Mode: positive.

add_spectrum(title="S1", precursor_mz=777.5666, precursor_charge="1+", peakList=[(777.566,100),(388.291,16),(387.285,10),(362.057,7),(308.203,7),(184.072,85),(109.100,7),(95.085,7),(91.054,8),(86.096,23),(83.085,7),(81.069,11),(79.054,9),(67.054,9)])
By mass alone: 109.100 C8H13+, 95.085 C7H11+, 91.054 C7H7+, 86.096 C5H12N+, 83.085 C6H11+, 81.069 C6H9+, 79.054 C6H7+, 67.054 C5H7+. It comes off at 15.3 min.

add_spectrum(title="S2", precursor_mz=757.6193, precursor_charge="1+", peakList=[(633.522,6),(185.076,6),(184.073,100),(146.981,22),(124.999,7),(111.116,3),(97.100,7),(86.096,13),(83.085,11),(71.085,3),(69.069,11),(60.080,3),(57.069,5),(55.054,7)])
Likely the lipid SM 38:2;O2 (C43H85N2O6P, [M+H]+). It comes off at 15.4 min.
Peak assignments: 184.073 = C5H15NO4P+; 124.999 = C2H6O4P+; 97.100 = C7H13+; 86.096 = C5H12N+; 83.085 = C6H11+; 69.069 = C5H9+; 57.069 = C4H9+; 55.054 = C4H7+

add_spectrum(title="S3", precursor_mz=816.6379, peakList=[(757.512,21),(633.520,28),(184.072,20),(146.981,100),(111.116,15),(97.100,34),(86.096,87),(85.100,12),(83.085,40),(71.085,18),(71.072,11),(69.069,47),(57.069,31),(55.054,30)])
Ion formula probably C42H90NO13+. The call may need more than this one scan. It comes off at 15.3 min.
Peak assignments: 184.072 = C9H12O4+•; 111.116 = C8H15+; 97.100 = C7H13+; 85.100 = C6H13+; 83.085 = C6H11+; 71.085 = C5H11+; 69.069 = C5H9+; 57.069 = C4H9+; 55.054 = C4H7+

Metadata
Species: Homo sapiens
Instrument: Orbitrap Fusion Lumos
Group: suite 2 material C
Extract: cold ethanol protein precipitation
Method: C18 HSS T3, positive mode
Material: plasma (NIST RM 8231 suite)
Study: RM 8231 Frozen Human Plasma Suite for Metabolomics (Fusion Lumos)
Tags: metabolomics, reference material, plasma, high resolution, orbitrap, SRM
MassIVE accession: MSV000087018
